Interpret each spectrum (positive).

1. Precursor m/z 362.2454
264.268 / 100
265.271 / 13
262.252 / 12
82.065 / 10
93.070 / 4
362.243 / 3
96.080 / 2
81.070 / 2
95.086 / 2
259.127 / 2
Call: Mass differences fit H3PO4 to 264.268. Fragment formulas: 264.268 C18H34N+, 262.252 C18H32N+, 93.070 C7H9+, 82.065 C5H8N+. Probably SPBP 18:1;O2, C18H38NO5P, as [M+H-H2O]+. Estimated probability 0.81. tR 5.6 min.

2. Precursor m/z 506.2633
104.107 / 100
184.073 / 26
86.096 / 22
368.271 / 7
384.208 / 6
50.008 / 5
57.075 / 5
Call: Fragment formulas: 104.107 C5H14NO+, 86.096 C5H12N+. A weak lead: LPC 14:0, C22H46NO7P, [M+K]+. Estimated probability 0.61. tR 5.6 min.

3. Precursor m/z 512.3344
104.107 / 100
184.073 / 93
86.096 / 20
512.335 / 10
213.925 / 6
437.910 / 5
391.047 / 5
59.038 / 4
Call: Peaks explained: 184.073 C5H15NO4P+, 104.107 C5H14NO+, 86.096 C5H12N+. A weak lead: LPC 16:0;O, C24H50NO8P, [M+H]+. Estimated probability 0.97. tR 5.7 min.

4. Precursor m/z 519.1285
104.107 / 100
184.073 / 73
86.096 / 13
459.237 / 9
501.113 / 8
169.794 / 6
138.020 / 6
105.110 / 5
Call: Low-mass fragments fit 104.107 C5H14NO+, 86.096 C5H12N+. No formula scored well. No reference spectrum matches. tR 5.8 min.

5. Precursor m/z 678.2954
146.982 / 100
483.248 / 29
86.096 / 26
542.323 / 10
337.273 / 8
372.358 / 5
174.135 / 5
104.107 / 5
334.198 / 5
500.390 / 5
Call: Low-mass fragments fit 174.135 C6H16N5O+, 86.096 C5H12N+. No formula scored well. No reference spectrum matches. tR 5.9 min.

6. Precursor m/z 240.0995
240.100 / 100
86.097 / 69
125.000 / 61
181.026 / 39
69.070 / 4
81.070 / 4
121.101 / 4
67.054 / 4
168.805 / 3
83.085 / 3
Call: Mass differences fit C3H9N to 181.026. [M]+ of C8H19NO5P; a weak lead is C[N+](C)(C)CCOP(=O)(O)OCCC=O or something close to it. Likely class: Organic phosphoric acids and derivatives. Estimated probability 0.50. tR 5.9 min.
Chance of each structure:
  Glycero-3-phosphocholine, C[N+](C)(C)CCOP(=O)([O-])OCC(O)CO as [M+H-H2O]+: 0.30
  C[N+](C)(C)CCOP(=O)(O)OCCC=O as [M]+: 0.21
  C[N+](C)(C)CCOP(=O)([O-])OCC1CO1 as [M+H]+: 0.06
  2-oxopropyl 2-(trimethylazaniumyl)ethyl phosphate, CC(=O)COP(=O)([O-])OCC[N+](C)(C)C as [M]+: 0.06
  other: 0.37

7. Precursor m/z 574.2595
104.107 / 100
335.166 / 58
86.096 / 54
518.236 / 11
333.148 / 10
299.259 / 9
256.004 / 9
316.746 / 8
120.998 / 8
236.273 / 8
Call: Low-mass fragments fit 104.107 C5H14NO+, 86.096 C5H12N+. Tentative formulas, best first: C32H41NNaO5S+ 0.11. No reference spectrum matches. tR 5.9 min.

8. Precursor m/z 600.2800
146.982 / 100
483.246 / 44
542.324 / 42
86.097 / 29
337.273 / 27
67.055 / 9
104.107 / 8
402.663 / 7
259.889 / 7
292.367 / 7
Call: Low-mass fragments fit 104.107 C5H14NO+, 86.097 C5H12N+, 67.055 C5H7+. No formula scored well. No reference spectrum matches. tR 5.9 min.

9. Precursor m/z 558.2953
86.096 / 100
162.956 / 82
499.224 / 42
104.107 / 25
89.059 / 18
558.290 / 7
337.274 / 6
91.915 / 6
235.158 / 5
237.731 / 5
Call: Likely formula C26H50NO7P ([M+K]+, ion C26H50KNO7P+). Estimated probability 0.73. tR 5.9 min.

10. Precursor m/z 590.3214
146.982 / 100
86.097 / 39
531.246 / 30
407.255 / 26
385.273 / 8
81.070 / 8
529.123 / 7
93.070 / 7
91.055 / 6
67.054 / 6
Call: Fragment formulas: 531.246 C27H41NaO7P+, 146.982 C2H5NaO4P+, 86.097 C5H12N+. A weak lead: LPC 22:6, C30H50NO7P, [M+Na]+. Estimated probability 0.59. tR 6.0 min.

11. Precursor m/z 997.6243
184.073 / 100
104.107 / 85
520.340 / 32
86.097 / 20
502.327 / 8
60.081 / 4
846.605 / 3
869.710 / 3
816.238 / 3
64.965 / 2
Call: Low-mass fragments fit 104.107 C5H14NO+, 86.097 C5H12N+. No formula scored well. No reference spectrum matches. tR 6.0 min.

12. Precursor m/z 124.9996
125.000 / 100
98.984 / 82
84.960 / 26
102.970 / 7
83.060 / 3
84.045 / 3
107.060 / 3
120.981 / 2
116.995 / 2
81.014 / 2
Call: Reads as inorganic or metal-containing ion. Estimated probability 0.80. tR 6.0 min.

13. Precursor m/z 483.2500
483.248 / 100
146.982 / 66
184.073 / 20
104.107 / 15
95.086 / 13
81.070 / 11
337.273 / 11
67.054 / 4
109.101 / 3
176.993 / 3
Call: Low-mass fragments fit 104.107 C5H14NO+, 95.086 C7H11+, 81.070 C6H9+. No formula scored well. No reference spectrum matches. tR 6.0 min.

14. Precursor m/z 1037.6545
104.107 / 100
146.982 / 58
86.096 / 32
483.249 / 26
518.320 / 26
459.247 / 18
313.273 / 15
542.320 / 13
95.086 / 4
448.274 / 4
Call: A weak lead: LPC 17:1, C25H50NO7P, [2M+Na]+. Another ion of the same compound would help confirm this. Estimated probability 0.62. tR 6.1 min.

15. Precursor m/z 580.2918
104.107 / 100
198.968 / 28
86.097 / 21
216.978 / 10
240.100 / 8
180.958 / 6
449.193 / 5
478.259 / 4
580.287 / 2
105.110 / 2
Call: Low-mass fragments fit 104.107 C5H14NO+, 86.097 C5H12N+. No formula scored well. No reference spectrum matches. tR 6.1 min.

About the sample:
Sample origin: Homo sapiens
Instrument: Q Exactive
Study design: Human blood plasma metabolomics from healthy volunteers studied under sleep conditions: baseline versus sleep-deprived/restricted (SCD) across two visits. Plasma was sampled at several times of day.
This injection: material: blood plasma; sampling clock time: 5:20; time: Visit1; extract: methanol-water (4:1); clinical group: sleep deprivation; method: C18 positive mode Q Exactive
Title: ONR Primary - Human-Plasma
Tags: GNPS, metabolomics, sleep, humans
Accession: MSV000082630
